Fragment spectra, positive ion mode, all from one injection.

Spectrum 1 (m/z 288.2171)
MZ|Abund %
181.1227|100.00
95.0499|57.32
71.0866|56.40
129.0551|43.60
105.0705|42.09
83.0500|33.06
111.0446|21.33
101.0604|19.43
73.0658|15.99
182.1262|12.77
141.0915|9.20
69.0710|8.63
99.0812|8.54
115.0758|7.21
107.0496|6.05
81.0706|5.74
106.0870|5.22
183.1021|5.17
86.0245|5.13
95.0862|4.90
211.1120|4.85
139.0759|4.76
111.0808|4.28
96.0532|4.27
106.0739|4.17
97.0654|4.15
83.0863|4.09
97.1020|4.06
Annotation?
Likely formula C15H26O4 ([M+NH4]+, ion C15H30NO4+). Confidence 0.77. Retention 11.3 min.
Peaks: 69.0710 C5H9+; 71.0866 C5H11+; 73.0658 C4H9O+; 81.0706 C6H9+; 83.0500 C5H7O+; 83.0863 C6H11+; 95.0499 C6H7O+; 95.0862 C7H11+; 97.0654 C6H9O+; 97.1020 C7H13+; 99.0812 C6H11O+; 101.0604 C5H9O2+; 105.0705 C8H9+; 107.0496 C7H7O+; 111.0446 C6H7O2+; 111.0808 C7H11O+; 115.0758 C6H11O2+; 129.0551 C6H9O3+; 139.0759 C8H11O2+; 141.0915 C8H13O2+

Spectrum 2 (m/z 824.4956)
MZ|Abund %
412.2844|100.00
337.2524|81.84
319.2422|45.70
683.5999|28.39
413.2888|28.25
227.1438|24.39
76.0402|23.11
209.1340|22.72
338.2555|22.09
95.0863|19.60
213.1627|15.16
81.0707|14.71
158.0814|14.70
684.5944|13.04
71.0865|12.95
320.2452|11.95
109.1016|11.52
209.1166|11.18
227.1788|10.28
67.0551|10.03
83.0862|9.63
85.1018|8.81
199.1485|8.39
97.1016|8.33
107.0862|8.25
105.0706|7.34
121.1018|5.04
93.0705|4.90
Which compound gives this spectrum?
Low-mass fragments fit 121.1018 C9H13+, 109.1016 C8H13+, 107.0862 C8H11+, 105.0706 C8H9+, 97.1016 C7H13+, 95.0863 C7H11+, 85.1018 C6H13+, 83.0862 C6H11+, 81.0707 C6H9+, 76.0402 C2H6NO2+, 71.0865 C5H11+, 67.0551 C5H7+. Retention 11.3 min.

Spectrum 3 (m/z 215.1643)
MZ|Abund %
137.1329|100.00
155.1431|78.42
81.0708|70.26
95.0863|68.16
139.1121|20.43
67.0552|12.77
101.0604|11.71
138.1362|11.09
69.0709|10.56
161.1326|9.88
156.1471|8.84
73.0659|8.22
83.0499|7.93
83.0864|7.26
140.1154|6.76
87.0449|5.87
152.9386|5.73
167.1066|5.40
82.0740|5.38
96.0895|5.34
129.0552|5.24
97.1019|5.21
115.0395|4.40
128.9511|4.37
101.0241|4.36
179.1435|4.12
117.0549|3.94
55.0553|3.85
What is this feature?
Likely formula C12H22O3 ([M+H]+, ion C12H23O3+). Confidence 0.92. Retention 11.2 min.
Peaks: 67.0552 C5H7+; 69.0709 C5H9+; 73.0659 C4H9O+; 81.0708 C6H9+; 83.0499 C5H7O+; 83.0864 C6H11+; 87.0449 C4H7O2+; 95.0863 C7H11+; 97.1019 C7H13+; 101.0241 C4H5O3+; 101.0604 C5H9O2+; 115.0395 C5H7O3+; 129.0552 C6H9O3+ (C6H14 lost); 137.1329 C10H17+ (C2H6O3 lost); 139.1121 C9H15O+ (C3H8O2 lost); 155.1431 C10H19O+ (C2H4O2 lost); 161.1326 C12H17+ (3 H2O lost); 167.1066 C10H15O2+ (C2H8O lost); 179.1435 C12H19O+ (2 H2O lost)

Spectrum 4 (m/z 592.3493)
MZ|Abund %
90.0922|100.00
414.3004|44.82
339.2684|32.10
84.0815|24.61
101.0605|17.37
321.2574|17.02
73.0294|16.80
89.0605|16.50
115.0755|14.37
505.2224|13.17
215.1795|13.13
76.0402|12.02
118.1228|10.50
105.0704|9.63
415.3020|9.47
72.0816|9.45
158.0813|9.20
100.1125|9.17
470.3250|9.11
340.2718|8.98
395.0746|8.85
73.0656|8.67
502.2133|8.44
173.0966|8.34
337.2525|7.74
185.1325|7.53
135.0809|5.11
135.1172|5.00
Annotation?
Tentative formulas, best first: C32H50NO9+, score 0.33. Low-mass fragments fit 135.1172 C10H15+, 118.1228 C6H16NO+, 105.0704 C8H9+, 101.0605 C5H9O2+, 100.1125 C6H14N+, 90.0922 C4H12NO+, 89.0605 C4H9O2+, 84.0815 C5H10N+, 76.0402 C2H6NO2+, 73.0656 C4H9O+, 73.0294 C3H5O2+, 72.0816 C4H10N+. Often a marker: 89.0605 (polyethylene glycol unit), 84.0815 (lysine or pipecolate immonium); isomers are possible. Retention 11.2 min.

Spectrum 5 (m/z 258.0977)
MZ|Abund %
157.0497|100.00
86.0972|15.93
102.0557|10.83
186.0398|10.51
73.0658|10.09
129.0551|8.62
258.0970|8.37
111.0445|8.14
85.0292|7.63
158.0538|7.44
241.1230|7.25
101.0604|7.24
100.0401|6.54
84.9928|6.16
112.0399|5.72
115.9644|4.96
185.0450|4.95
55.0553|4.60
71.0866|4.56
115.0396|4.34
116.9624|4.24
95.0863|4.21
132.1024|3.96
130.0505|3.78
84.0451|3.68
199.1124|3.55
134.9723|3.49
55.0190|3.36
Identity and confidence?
Tentative formulas, best first: C11H16NO6+, score 0.70. If right, neutral C11H15NO6, [M+H]+. If C11H16NO6+: peaks explained: 186.0398 C7H8NO5+, 185.0450 C8H9O5+, 157.0497 C7H9O4+, 129.0551 C6H9O3+, 115.0396 C5H7O3+, 112.0399 C5H6NO2+, 111.0445 C6H7O2+, 102.0557 C4H8NO2+, 101.0604 C5H9O2+, 100.0401 C4H6NO2+, 95.0863 C7H11+, 86.0972 C5H12N+, 85.0292 C4H5O2+, 84.9928 C3HO3+, 73.0658 C4H9O+, 71.0866 C5H11+, 55.0553 C4H7+. Retention 11.3 min.

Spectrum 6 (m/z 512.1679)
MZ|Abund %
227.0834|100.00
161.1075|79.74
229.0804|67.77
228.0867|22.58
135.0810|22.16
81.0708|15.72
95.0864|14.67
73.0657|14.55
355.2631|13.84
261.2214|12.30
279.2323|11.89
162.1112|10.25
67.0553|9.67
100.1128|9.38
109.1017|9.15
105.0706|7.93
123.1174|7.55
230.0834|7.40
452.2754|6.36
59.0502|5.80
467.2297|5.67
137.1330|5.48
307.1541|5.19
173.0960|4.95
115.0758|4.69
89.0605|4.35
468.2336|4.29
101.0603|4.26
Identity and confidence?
Likely formula C25H31NO8 ([M+K]+, ion C25H31KNO8+). Another ion of the same compound would help confirm this. Confidence 0.81. Retention 11.0 min.
Peaks: 59.0502 C3H7O+; 67.0553 C5H7+; 73.0657 C4H9O+; 81.0708 C6H9+; 89.0605 C4H9O2+; 95.0864 C7H11+; 100.1128 C6H14N+; 101.0603 C5H9O2+; 105.0706 C8H9+; 109.1017 C8H13+; 115.0758 C6H11O2+; 123.1174 C9H15+; 135.0810 C9H11O+; 137.1330 C10H17+; 173.0960 C12H13O+; 227.0834 C13H16KO+; 307.1541 C17H23O5+

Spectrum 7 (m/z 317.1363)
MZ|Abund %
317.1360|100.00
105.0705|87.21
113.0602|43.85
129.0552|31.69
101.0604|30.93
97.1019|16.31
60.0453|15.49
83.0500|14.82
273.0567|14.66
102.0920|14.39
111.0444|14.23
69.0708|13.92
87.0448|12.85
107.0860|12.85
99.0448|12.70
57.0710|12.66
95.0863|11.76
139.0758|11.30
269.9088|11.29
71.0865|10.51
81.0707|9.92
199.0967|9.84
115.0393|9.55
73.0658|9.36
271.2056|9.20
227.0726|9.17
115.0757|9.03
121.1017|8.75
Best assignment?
Low-mass fragments fit 129.0552 C6H9O3+, 121.1017 C9H13+, 115.0393 C5H7O3+, 107.0860 C8H11+, 105.0705 C8H9+, 102.0920 C5H12NO+, 101.0604 C5H9O2+, 99.0448 C5H7O2+, 97.1019 C7H13+, 95.0863 C7H11+, 87.0448 C4H7O2+, 83.0500 C5H7O+, 81.0707 C6H9+, 73.0658 C4H9O+, 71.0865 C5H11+, 69.0708 C5H9+, 60.0453 C2H6NO+, 57.0710 C4H9+. Retention 11.2 min.

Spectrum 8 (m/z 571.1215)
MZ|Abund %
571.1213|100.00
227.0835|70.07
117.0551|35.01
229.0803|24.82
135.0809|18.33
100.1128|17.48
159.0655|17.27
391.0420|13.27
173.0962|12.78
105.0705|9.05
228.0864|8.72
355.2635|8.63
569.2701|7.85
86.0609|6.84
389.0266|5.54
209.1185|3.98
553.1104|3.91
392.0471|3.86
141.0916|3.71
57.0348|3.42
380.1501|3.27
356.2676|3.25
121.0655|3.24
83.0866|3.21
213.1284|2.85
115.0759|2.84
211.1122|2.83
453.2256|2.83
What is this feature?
Low-mass fragments fit 117.0551 C5H9O3+, 105.0705 C8H9+, 100.1128 C6H14N+, 86.0609 C4H8NO+. Retention 11.2 min.

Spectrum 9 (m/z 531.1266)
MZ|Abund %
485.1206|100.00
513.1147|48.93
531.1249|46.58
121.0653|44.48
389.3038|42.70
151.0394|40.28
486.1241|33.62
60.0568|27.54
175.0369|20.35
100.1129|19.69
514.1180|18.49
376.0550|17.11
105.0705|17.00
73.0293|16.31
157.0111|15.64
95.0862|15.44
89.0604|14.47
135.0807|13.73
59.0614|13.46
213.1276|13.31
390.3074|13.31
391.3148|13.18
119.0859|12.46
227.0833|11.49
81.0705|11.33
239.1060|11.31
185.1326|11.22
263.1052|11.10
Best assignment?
Tentative formulas, best first: C31H17F2N4O3+, score 0.23; C25H19N6O8+, score 0.13. Low-mass fragments fit 119.0859 C9H11+, 105.0705 C8H9+, 100.1129 C6H14N+, 95.0862 C7H11+, 89.0604 C4H9O2+, 81.0705 C6H9+, 73.0293 C3H5O2+, 59.0614 C2H7N2+. Retention 11.1 min.

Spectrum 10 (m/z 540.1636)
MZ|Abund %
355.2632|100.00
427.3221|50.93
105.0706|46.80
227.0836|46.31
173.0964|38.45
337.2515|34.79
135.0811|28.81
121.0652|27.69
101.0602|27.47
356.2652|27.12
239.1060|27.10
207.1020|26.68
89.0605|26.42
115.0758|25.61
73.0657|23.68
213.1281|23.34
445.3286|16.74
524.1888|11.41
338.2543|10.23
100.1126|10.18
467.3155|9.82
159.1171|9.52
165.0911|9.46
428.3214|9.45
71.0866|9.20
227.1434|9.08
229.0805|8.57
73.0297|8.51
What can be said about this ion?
Likely formula C26H31NO9 ([M+K]+, ion C26H31KNO9+). Another ion of the same compound would help confirm this. Confidence 0.76. Retention 11.2 min.
Peaks: 71.0866 C5H11+; 73.0657 C4H9O+; 89.0605 C4H9O2+; 100.1126 C6H14N+; 101.0602 C5H9O2+; 105.0706 C8H9+; 115.0758 C6H11O2+; 121.0652 C8H9O+; 135.0811 C9H11O+; 159.1171 C12H15+; 165.0911 C10H13O2+; 173.0964 C12H13O+; 207.1020 C12H15O3+; 213.1281 C15H17O+; 227.0836 C13H16KO+; 227.1434 C16H19O+

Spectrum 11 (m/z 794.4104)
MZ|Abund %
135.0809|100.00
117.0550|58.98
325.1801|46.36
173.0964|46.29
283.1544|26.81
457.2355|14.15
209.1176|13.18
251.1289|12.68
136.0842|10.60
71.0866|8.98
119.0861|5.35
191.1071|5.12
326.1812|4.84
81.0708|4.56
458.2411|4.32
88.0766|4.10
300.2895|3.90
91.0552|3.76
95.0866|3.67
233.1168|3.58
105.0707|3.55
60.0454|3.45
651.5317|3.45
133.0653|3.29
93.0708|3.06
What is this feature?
Likely formula C44H56O12 ([M+NH4]+, ion C44H60NO12+). Confidence 0.83. Retention 11.0 min.
Ranked candidates for C44H56O12 [M+NH4]+: 12% CC(=O)OCC(O)COc1ccc(C(C)(C)c2ccc(OCC(O)COc3ccc(C(C)(C)c4ccc(OCC(O)COCC(O)CO)cc4)cc3)cc2)cc1 (in silico); 88% something else
Peaks: 71.0866 C5H11+; 81.0708 C6H9+; 117.0550 C5H9O3+; 119.0861 C9H11+; 135.0809 C9H11O+; 173.0964 C12H13O+; 191.1071 C12H15O2+; 209.1176 C12H17O3+; 251.1289 C14H19O4+; 283.1544 C15H23O5+; 325.1801 C21H25O3+

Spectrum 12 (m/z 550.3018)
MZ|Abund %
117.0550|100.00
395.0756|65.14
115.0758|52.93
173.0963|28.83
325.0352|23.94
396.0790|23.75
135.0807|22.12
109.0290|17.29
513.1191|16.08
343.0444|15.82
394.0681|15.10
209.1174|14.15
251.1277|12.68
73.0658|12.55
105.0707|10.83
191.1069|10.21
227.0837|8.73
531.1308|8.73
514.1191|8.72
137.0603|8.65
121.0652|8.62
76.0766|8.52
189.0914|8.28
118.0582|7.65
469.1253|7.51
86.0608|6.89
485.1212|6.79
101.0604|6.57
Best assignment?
Best ion formula, uncertain: C29H44NO9+. Another ion of the same compound would help confirm this. Confidence 0.51. Retention 11.1 min.
Peaks: 73.0658 C4H9O+; 101.0604 C5H9O2+; 105.0707 C8H9+; 109.0290 C6H5O2+; 115.0758 C6H11O2+; 117.0550 C5H9O3+; 121.0652 C8H9O+; 135.0807 C9H11O+; 137.0603 C8H9O2+; 173.0963 C12H13O+; 189.0914 C12H13O2+; 191.1069 C12H15O2+; 209.1174 C12H17O3+; 251.1277 C14H19O4+

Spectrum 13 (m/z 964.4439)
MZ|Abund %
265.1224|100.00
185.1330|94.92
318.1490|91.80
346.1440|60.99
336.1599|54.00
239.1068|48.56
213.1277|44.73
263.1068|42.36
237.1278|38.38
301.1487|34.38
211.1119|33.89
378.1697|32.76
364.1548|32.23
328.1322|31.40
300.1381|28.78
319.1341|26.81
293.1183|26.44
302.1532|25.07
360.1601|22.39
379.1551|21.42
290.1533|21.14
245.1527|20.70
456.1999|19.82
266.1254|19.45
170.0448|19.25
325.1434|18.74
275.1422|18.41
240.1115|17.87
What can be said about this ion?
Likely formula C25H31NO8 ([2M+NH4]+, ion C50H66N3O16+). Another ion of the same compound would help confirm this. Confidence 0.90. Retention 11.0 min.
Peaks: 170.0448 C7H8NO4+; 185.1330 C14H17+; 211.1119 C15H15O+; 213.1277 C15H17O+; 237.1278 C17H17O+; 239.1068 C16H15O2+; 245.1527 C14H19N3O+•; 263.1068 C18H15O2+; 265.1224 C18H17O2+; 275.1422 C18H17N3+•; 290.1533 C20H20NO+; 293.1183 C19H17O3+; 300.1381 C21H18NO+; 302.1532 C21H20NO+; 318.1490 C21H20NO2+; 325.1434 C20H21O4+; 336.1599 C21H22NO3+; 346.1440 C22H20NO3+; 360.1601 C23H22NO3+; 364.1548 C22H22NO4+; 378.1697 C23H24NO4+

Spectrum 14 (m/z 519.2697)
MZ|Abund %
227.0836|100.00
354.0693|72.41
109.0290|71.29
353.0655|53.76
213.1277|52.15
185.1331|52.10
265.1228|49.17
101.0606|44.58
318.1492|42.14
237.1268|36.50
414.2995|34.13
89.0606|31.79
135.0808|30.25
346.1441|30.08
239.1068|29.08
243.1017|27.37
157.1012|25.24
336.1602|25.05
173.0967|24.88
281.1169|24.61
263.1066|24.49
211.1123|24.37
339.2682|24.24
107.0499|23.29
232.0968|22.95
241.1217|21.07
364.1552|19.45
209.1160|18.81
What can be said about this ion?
Low-mass fragments fit 157.1012 C12H13+, 109.0290 C6H5O2+, 107.0499 C7H7O+, 101.0606 C5H9O2+, 89.0606 C4H9O2+. Often a marker: 89.0606 (polyethylene glycol unit); isomers are possible. Retention 11.0 min.

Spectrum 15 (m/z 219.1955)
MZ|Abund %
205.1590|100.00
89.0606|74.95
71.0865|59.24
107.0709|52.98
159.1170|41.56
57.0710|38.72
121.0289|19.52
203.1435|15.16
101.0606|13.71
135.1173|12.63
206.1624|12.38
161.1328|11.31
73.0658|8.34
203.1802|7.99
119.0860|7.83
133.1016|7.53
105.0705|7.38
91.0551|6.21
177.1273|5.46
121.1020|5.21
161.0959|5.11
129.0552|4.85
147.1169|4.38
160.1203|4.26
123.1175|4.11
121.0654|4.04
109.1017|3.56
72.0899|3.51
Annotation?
Likely formula C12H26O3 ([M+H]+, ion C12H27O3+). Class: Organooxygen compounds. Confidence 0.96. Retention 11.2 min.
Peaks: 57.0710 C4H9+; 71.0865 C5H11+; 73.0658 C4H9O+; 101.0606 C5H9O2+; 107.0709 C4H11O3+; 121.1020 C9H13+ (C3H14O3 lost); 123.1175 C9H15+ (C3H12O3 lost); 135.1173 C10H15+ (C2H12O3 lost)

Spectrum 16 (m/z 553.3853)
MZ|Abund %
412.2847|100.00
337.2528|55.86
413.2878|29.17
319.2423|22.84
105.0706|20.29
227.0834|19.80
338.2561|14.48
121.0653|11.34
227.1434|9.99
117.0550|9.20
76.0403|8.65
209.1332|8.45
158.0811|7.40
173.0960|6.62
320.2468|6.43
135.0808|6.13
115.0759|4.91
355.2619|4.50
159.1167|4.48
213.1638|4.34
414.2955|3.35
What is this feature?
Likely formula C30H49NO7 ([M+NH4]+, ion C30H53N2O7+). Class: Steroids and steroid derivatives. Confidence 0.82. Retention 11.2 min.
Peaks: 76.0403 C2H6NO2+; 105.0706 C8H9+; 115.0759 C6H11O2+; 117.0550 C5H9O3+; 121.0653 C8H9O+; 135.0808 C9H11O+; 158.0811 C7H12NO3+; 159.1167 C12H15+; 173.0960 C12H13O+; 209.1332 C16H17+; 213.1638 C16H21+; 227.0834 C13H11N2O2+; 227.1434 C16H19O+; 355.2619 C19H35N2O4+; 412.2847 C23H40O6+•

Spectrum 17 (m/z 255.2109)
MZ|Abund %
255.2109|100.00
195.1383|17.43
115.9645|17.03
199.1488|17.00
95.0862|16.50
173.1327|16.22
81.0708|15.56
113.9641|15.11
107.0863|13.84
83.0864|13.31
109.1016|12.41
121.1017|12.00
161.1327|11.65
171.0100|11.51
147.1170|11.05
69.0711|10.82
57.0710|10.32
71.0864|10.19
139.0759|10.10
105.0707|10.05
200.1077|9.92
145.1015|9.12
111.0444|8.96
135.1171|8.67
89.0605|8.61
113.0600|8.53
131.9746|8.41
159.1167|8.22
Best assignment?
Losses from the precursor: C4H8 to 199.1488. Low-mass fragments fit 173.1327 C13H17+, 161.1327 C12H17+, 159.1167 C12H15+, 147.1170 C11H15+, 145.1015 C11H13+, 135.1171 C10H15+, 121.1017 C9H13+, 109.1016 C8H13+, 107.0863 C8H11+, 105.0707 C8H9+, 95.0862 C7H11+, 83.0864 C6H11+, 81.0708 C6H9+, 71.0864 C5H11+, 69.0711 C5H9+, 57.0710 C4H9+. Retention 11.2 min.

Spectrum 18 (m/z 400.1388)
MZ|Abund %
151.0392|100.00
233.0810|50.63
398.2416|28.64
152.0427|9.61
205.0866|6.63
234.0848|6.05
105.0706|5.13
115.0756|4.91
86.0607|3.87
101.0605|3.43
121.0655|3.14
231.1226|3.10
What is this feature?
Likely formula C21H18O7 ([M+NH4]+, ion C21H22NO7+). Confidence 0.89. Retention 11.1 min.
Ranked candidates for C21H18O7 [M+NH4]+: 36% mitorubrin, CC=CC1=CC2=CC(=O)C(C)(OC(=O)c3c(C)cc(O)cc3O)C(=O)C2=CO1; 64% something else
Peaks: 105.0706 C8H9+; 115.0756 C6H11O2+; 151.0392 C8H7O3+; 205.0866 C12H13O3+; 233.0810 C13H13O4+

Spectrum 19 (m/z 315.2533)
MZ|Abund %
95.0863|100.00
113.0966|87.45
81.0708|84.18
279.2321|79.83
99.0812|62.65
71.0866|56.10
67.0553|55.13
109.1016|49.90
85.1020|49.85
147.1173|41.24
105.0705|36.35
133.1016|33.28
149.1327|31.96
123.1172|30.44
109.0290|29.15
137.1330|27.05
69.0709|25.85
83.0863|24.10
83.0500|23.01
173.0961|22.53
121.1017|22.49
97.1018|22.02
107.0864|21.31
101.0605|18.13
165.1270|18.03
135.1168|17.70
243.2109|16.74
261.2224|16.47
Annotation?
Likely formula C18H34O4 ([M+H]+, ion C18H35O4+). Class: Fatty Acyls. Confidence 0.91. Retention 11.0 min.
Peaks: 67.0553 C5H7+; 69.0709 C5H9+; 71.0866 C5H11+; 81.0708 C6H9+; 83.0500 C5H7O+; 83.0863 C6H11+; 85.1020 C6H13+; 95.0863 C7H11+; 97.1018 C7H13+; 99.0812 C6H11O+; 101.0605 C5H9O2+; 105.0705 C8H9+; 107.0864 C8H11+; 109.0290 C6H5O2+; 109.1016 C8H13+; 113.0966 C7H13O+; 121.1017 C9H13+; 123.1172 C9H15+; 133.1016 C10H13+; 135.1168 C10H15+; 137.1330 C10H17+; 147.1173 C11H15+; 149.1327 C11H17+; 165.1270 C11H17O+; 243.2109 C18H27+ (H8O4 lost); 261.2224 C18H29O+ (3 H2O lost); 279.2321 C18H31O2+ (2 H2O lost)

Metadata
Species: Fusarium fujikuroi
MS platform: Q Exactive
This injection: medium: low-nitrogen ICI medium (6 mM NH4NO3); material: culture extract; treatment: unconditioned medium control
Study: Fusarium
